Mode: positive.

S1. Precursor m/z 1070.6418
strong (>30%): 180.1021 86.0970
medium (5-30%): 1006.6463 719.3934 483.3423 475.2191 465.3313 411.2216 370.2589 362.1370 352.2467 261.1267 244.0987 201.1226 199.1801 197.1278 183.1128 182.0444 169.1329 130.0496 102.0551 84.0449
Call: C52H92N7O14S+; most likely C52H91N7O14S as [M+H]+. No structure assigned. Confidence 0.79. Elutes at 5.9 min.
Peak formulas, by exact mass: 84.0449 = C4H6NO+; 86.0970 = C5H12N+; 102.0551 = C4H8NO2+; 130.0496 = C5H8NO3+; 182.0444 = C8H8NO4+; 183.1128 = C9H15N2O2+; 199.1801 = C11H23N2O+; 244.0987 = C7H14N7OS+; 261.1267 = C11H21N2O3S+; 352.2467 = C16H30N7O2+; 362.1370 = C18H16N7O2+

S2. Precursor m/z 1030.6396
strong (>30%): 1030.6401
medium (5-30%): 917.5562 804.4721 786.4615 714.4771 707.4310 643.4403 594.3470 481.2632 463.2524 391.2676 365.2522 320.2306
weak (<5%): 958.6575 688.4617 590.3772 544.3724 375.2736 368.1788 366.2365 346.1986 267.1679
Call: C51H89N7NaO13+; most likely C51H89N7O13 as [M+Na]+. No structure assigned. Confidence 0.95. Elutes at 6.1 min.
Peak formulas, by exact mass: 267.1679 = C12H24N2NaO3+; 917.5562 = C45H78N6NaO12+; 1030.6401 = C51H89N7NaO13+ (precursor)
Candidates for C51H89N7O13 [M+Na]+, with the chance of each: Surfactin A, CC(C)CCCCCCCC1CC(=O)NC(CCC(=O)O)C(=O)NC(CC(C)C)C(=O)NC(CC(C)C)C(=O)NC(C(C)C)C(=O)NC(CC(=O)O)C(=O)NC(CC(C)C)C(=O)NC(CC(C)C)C(=O)O1: 0.18; CCC(C)C1NC(=O)C(CC(C)C)NC(=O)C(CC(=O)O)NC(=O)C(C(C)C)NC(=O)C(CC(C)C)NC(=O)C(CC(C)C)NC(=O)C(CCC(=O)O)NC(=O)CC(CCCCCCCC(C)C)OC1=O: 0.12; CCC(C)CCCCCCC1CC(=O)NC(CCC(=O)O)C(=O)NC(CC(C)C)C(=O)NC(CC(C)C)C(=O)NC(C(C)C)C(=O)NC(CC(=O)O)C(=O)NC(CC(C)C)C(=O)NC(C(C)CC)C(=O)O1: 0.11; Gageostatin C, CCC(C)CC(C)CCCC=CC(=O)NC(CCC(=O)O)C(=O)NC(CC(C)C)C(=O)NC(CC(C)C)C(=O)NC(C(=O)NC(CC(=O)O)C(=O)NC(CC(C)C)C(=O)NC(CC(C)C)C(=O)O)C(C)C: 0.11; CCC(C)CCCCCCC1CC(=O)NC(CCC(=O)O)C(=O)NC(CC(C)C)C(=O)NC(CC(C)C)C(=O)NC(C(C)C)C(=O)NC(CC(=O)O)C(=O)NC(CC(C)C)C(=O)NC(CC(C)C)C(=O)O1: 0.07; something else: 0.41

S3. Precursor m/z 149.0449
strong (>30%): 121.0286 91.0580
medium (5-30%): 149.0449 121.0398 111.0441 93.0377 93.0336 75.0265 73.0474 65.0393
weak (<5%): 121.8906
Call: Small ions: 111.0441 C6H7O2+. Elutes at 5.9 min.

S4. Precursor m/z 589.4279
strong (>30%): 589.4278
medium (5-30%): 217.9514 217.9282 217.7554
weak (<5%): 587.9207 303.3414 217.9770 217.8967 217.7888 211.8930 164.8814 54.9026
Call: Ion formula probably C30H62NaO9+. This ion alone may not settle the call. Elutes at 6.1 min.

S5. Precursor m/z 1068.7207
strong (>30%): 497.3572 384.2740 227.1753 218.2272 102.0553 86.0970
medium (5-30%): 685.0463 610.4404 441.2702 403.8193 356.2788 342.2036 328.1859 298.0670 254.2477 229.1182 218.2002 201.1240 199.1808 185.1655 130.0508 84.0450
Call: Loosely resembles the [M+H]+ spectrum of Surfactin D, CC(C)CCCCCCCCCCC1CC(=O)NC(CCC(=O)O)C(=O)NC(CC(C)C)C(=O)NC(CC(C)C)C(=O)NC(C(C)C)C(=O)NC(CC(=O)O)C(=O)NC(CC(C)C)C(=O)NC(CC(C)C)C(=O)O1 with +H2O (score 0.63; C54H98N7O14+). Small ions: 102.0553 C4H8NO2+, 86.0970 C5H12N+, 84.0450 C4H6NO+. Elutes at 6.1 min.

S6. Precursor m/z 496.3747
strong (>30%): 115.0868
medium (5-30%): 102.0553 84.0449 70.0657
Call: Ion formula probably C27H50N3O5+. Confidence 0.62. Elutes at 5.9 min.
Peak formulas, by exact mass: 70.0657 = C4H8N+; 84.0449 = C4H6NO+; 102.0553 = C4H8NO2+; 115.0868 = C5H11N2O+

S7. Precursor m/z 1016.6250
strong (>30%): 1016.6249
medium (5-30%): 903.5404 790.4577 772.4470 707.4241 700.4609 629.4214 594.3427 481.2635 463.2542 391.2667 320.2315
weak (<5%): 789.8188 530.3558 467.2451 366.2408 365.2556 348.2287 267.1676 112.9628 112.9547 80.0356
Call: Tentatively Lipopeptide NO, CC(C)CCCCCCC1CC(=O)NC(CCC(=O)O)C(=O)NC(CC(C)C)C(=O)NC(CC(C)C)C(=O)NC(C(C)C)C(=O)NC(CC(=O)O)C(=O)NC(CC(C)C)C(=O)NC(CC(C)C)C(=O)O1 or a related isomer (C50H87N7O13, [M+Na]+). Likely class: Peptidomimetics. Confidence 0.53. Elutes at 6.1 min.
Peak formulas, by exact mass: 320.2315 = C16H31N3NaO2+; 348.2287 = C19H30N3O3+; 391.2667 = C16H35N6O5+; 903.5404 = C44H76N6NaO12+; 1016.6249 = C50H87N7NaO13+ (precursor)
Candidates for C50H87N7O13 [M+Na]+, with the chance of each: Lipopeptide NO, CC(C)CCCCCCC1CC(=O)NC(CCC(=O)O)C(=O)NC(CC(C)C)C(=O)NC(CC(C)C)C(=O)NC(C(C)C)C(=O)NC(CC(=O)O)C(=O)NC(CC(C)C)C(=O)NC(CC(C)C)C(=O)O1: 0.16; CCCCCCCCCC1CC(=O)NC(CCC(=O)O)C(=O)NC(CC(C)C)C(=O)NC(CC(C)C)C(=O)NC(C(C)C)C(=O)NC(CC(=O)O)C(=O)NC(CC(C)C)C(=O)NC(CC(C)C)C(=O)O1: 0.09; CCC(C)C1NC(=O)C(CC(C)C)NC(=O)C(CC(=O)O)NC(=O)C(C(C)C)NC(=O)C(CC(C)C)NC(=O)C(CC(C)C)NC(=O)C(CCC(=O)O)NC(=O)CC(CCCCCCC(C)C)OC1=O (in silico): 0.03; something else: 0.72

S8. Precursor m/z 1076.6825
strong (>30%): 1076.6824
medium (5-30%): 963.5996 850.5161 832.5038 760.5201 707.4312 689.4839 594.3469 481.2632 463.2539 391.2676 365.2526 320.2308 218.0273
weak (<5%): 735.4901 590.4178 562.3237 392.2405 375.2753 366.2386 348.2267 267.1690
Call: Tentatively CCC(C)CCCCCCCCC(O)CC(=O)NC(CCC(=O)O)C(=O)NC(CC(C)C)C(=O)NC(CC(C)C)C(=O)NC(C(=O)NC(CC(=O)O)C(=O)NC(CC(C)C)C(=O)NC(CC(C)C)C(=O)O)C(C)C or a related isomer (C53H95N7O14, [M+Na]+). Confidence 0.51. Elutes at 6.0 min.
Peak formulas, by exact mass: 267.1690 = C12H24N2NaO3+; 348.2267 = C17H31N3NaO3+; 1076.6824 = C53H95N7NaO14+ (precursor)
Candidates for C53H95N7O14 [M+Na]+, with the chance of each: CC(C)CCCCCCCCCC(O)CC(=O)NC(CCC(=O)O)C(=O)NC(CC(C)C)C(=O)NC(CC(C)C)C(=O)NC(C(=O)NC(CC(=O)O)C(=O)NC(CC(C)C)C(=O)NC(CC(C)C)C(=O)O)C(C)C: 0.14; CCC(C)CCCCCCCCC(O)CC(=O)NC(CCC(=O)O)C(=O)NC(CC(C)C)C(=O)NC(CC(C)C)C(=O)NC(C(=O)NC(CC(=O)O)C(=O)NC(CC(C)C)C(=O)NC(CC(C)C)C(=O)O)C(C)C: 0.13; Gageostatin B, CCC(C)CC(C)CCCCCC(O)CC(=O)NC(CCC(=O)O)C(=O)NC(CC(C)C)C(=O)NC(CC(C)C)C(=O)NC(C(=O)NC(CC(=O)O)C(=O)NC(CC(C)C)C(=O)NC(CC(C)C)C(=O)O)C(C)C: 0.03; something else: 0.70

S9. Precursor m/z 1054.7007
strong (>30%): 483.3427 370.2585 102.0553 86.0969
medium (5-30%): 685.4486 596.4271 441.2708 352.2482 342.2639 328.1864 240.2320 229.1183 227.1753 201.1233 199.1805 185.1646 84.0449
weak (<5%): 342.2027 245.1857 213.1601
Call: Tentatively CCC(C)CCCCCCCCC(O)CC(=O)NC(CCC(=O)O)C(=O)NC(CC(C)C)C(=O)NC(CC(C)C)C(=O)NC(C(=O)NC(CC(=O)O)C(=O)NC(CC(C)C)C(=O)NC(CC(C)C)C(=O)O)C(C)C or a related isomer (C53H95N7O14, [M+H]+). Confidence 0.52. Elutes at 6.0 min.
Peak formulas, by exact mass: 84.0449 = C4H6NO+; 86.0969 = C5H12N+; 102.0553 = C4H8NO2+; 185.1646 = C10H21N2O+; 199.1805 = C11H23N2O+; 201.1233 = C9H17N2O3+; 213.1601 = C11H21N2O2+; 227.1753 = C12H23N2O2+; 229.1183 = C10H17N2O4+; 240.2320 = C15H30NO+; 245.1857 = C12H25N2O3+; 328.1864 = C15H26N3O5+; 342.2027 = C16H28N3O5+; 342.2639 = C19H36NO4+; 352.2482 = C20H34NO4+; 370.2585 = C20H36NO5+; 483.3427 = C26H47N2O6+
Candidates for C53H95N7O14 [M+H]+, with the chance of each: CCC(C)CCCCCCCCC(O)CC(=O)NC(CCC(=O)O)C(=O)NC(CC(C)C)C(=O)NC(CC(C)C)C(=O)NC(C(=O)NC(CC(=O)O)C(=O)NC(CC(C)C)C(=O)NC(CC(C)C)C(=O)O)C(C)C: 0.19; CC(C)CCCCCCCCCC(O)CC(=O)NC(CCC(=O)O)C(=O)NC(CC(C)C)C(=O)NC(CC(C)C)C(=O)NC(C(=O)NC(CC(=O)O)C(=O)NC(CC(C)C)C(=O)NC(CC(C)C)C(=O)O)C(C)C: 0.12; Gageostatin B, CCC(C)CC(C)CCCCCC(O)CC(=O)NC(CCC(=O)O)C(=O)NC(CC(C)C)C(=O)NC(CC(C)C)C(=O)NC(C(=O)NC(CC(=O)O)C(=O)NC(CC(C)C)C(=O)NC(CC(C)C)C(=O)O)C(C)C: 0.05; something else: 0.64

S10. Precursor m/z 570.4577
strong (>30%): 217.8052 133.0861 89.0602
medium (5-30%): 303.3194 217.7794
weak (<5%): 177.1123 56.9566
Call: C29H64NO9+; most likely C29H60O9 as [M+NH4]+. No structure assigned. Confidence 0.88. Elutes at 6.0 min.
Peak formulas, by exact mass: 89.0602 = C4H9O2+; 133.0861 = C6H13O3+; 177.1123 = C8H17O4+
Candidates for C29H60O9 [M+NH4]+, with the chance of each: CCCCCCCCCCCCCOCCOCCOCCOCCOCCOCCOCCOCCO: 0.30; CC(C)CCCCCCCCCCOCCOCCOCCOCCOCCOCCOCCOCCO: 0.05; CCCCCCCCCCCCOCC(C)OCCOCCOCCOCCOCCOCCOCCO: 0.04; something else: 0.61

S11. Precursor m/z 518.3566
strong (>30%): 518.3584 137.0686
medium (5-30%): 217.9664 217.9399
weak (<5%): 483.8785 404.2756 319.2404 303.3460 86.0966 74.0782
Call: C27H49N3NaO5+; most likely C27H49N3O5 as [M+Na]+. No structure assigned. Likely class: Carboxylic acids and derivatives. This scan alone may not settle the call. Confidence 0.89. Elutes at 5.9 min.
Peak formulas, by exact mass: 86.0966 = C5H12N+; 137.0686 = C5H10N2NaO+; 518.3584 = C27H49N3NaO5+ (precursor)

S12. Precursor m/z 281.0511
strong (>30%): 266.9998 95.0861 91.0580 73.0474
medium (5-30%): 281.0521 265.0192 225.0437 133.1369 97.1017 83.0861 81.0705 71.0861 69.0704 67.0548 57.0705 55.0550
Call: Likely siloxane background ion. Confidence 0.95. Elutes at 5.9 min.

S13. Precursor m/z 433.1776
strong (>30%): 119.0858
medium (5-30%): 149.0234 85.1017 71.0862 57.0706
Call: Tentative formulas, best first: C23H30O6P+ (72% of fragment height). Small ions: 119.0858 C9H11+, 85.1017 C6H13+, 71.0862 C5H11+. Elutes at 5.8 min.

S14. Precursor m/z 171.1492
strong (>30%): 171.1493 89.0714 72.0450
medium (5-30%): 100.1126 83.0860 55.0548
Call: C9H19N2O+; most likely C9H18N2O as [M+H]+. No structure assigned. Confidence 0.89. Elutes at 6.0 min.
Peak formulas, by exact mass: 55.0548 = C4H7+; 72.0450 = C3H6NO+ (C6H13N lost); 83.0860 = C6H11+ (C3H8N2O lost); 89.0714 = C3H9N2O+ (C6H10 lost); 100.1126 = C6H14N+ (C3H5NO lost); 171.1493 = C9H19N2O+ (precursor)
Candidates for C9H18N2O [M+H]+, with the chance of each: 3-Cyclohexyl-1,1-dimethylurea, CN(C)C(=O)NC1CCCCC1: 0.28; something else: 0.72

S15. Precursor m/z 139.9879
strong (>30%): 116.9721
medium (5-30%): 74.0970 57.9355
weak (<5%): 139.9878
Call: Likely inorganic or metal-containing ion. This scan alone may not settle the call. Confidence 0.78. Elutes at 5.9 min.

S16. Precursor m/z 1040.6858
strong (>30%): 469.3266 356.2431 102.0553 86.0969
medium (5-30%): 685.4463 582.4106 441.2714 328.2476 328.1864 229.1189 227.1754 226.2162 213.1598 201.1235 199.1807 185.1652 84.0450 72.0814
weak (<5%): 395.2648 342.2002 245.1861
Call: Tentatively CCCCCCCCCCCC(O)CC(=O)NC(CCC(=O)O)C(=O)NC(CC(C)C)C(=O)NC(CC(C)C)C(=O)NC(C(=O)NC(CC(=O)O)C(=O)NC(CC(C)C)C(=O)NC(CC(C)C)C(=O)O)C(C)C or a related isomer (C52H93N7O14, [M+H]+). Confidence 0.51. Elutes at 6.0 min.
Peak formulas, by exact mass: 72.0814 = C4H10N+; 84.0450 = C4H6NO+; 86.0969 = C5H12N+; 102.0553 = C4H8NO2+; 185.1652 = C10H21N2O+; 199.1807 = C11H23N2O+; 201.1235 = C9H17N2O3+; 213.1598 = C11H21N2O2+; 226.2162 = C14H28NO+; 227.1754 = C12H23N2O2+; 229.1189 = C10H17N2O4+; 245.1861 = C12H25N2O3+; 328.1864 = C15H26N3O5+; 356.2431 = C19H34NO5+
Candidates for C52H93N7O14 [M+H]+, with the chance of each: CC(C)CCCCCCCCC(O)CC(=O)NC(CCC(=O)O)C(=O)NC(CC(C)C)C(=O)NC(CC(C)C)C(=O)NC(C(=O)NC(CC(=O)O)C(=O)NC(CC(C)C)C(=O)NC(CC(C)C)C(=O)O)C(C)C: 0.14; Gageostatin A, CCC(C)CCCCCCCC(O)CC(=O)NC(CCC(=O)O)C(=O)NC(CC(C)C)C(=O)NC(CC(C)C)C(=O)NC(C(=O)NC(CC(=O)O)C(=O)NC(CC(C)C)C(=O)NC(CC(C)C)C(=O)O)C(C)C: 0.08; CCCCCCCCCCCC(O)CC(=O)NC(CCC(=O)O)C(=O)NC(CC(C)C)C(=O)NC(CC(C)C)C(=O)NC(C(=O)NC(CC(=O)O)C(=O)NC(CC(C)C)C(=O)NC(CC(C)C)C(=O)O)C(C)C: 0.07; something else: 0.71

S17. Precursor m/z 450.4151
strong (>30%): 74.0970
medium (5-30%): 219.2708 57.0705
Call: Small ions: 74.0970 C4H12N+, 57.0705 C4H9+. Elutes at 6.0 min.

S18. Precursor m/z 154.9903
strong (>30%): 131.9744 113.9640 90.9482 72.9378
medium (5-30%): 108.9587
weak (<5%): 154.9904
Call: Likely inorganic or metal-containing ion. Confidence 0.80. Elutes at 6.0 min.

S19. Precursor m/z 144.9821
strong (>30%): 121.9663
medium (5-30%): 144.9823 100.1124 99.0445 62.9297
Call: Likely inorganic or metal-containing ion. Confidence 0.80. Elutes at 5.9 min.

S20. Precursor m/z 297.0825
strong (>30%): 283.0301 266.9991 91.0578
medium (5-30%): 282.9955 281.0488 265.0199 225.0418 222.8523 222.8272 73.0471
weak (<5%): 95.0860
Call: Reads as iron adduct ion (FeC10H25O4S+). Confidence 0.68. Elutes at 5.8 min.

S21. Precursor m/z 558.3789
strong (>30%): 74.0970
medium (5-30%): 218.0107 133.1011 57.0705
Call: Ion formula probably C33H52NO6+. This scan alone may not settle the call. Confidence 0.70. Elutes at 6.0 min.
Peak formulas, by exact mass: 57.0705 = C4H9+; 133.1011 = C10H13+

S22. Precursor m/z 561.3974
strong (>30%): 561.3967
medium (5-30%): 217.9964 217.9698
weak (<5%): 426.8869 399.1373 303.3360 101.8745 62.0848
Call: Ion formula C28H58NaO9+; adduct and structure open. This ion alone may not settle the call. Elutes at 5.9 min.

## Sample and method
The study covers: Botrytis cinerea, Bacillus subtilis
Instrument: Q Exactive HF
Study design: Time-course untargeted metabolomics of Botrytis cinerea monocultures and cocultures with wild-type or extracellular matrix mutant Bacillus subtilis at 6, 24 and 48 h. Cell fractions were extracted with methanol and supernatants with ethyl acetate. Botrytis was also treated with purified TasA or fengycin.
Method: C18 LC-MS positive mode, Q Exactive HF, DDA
Title: Botrytis-Bacillus - Interaction
Keywords: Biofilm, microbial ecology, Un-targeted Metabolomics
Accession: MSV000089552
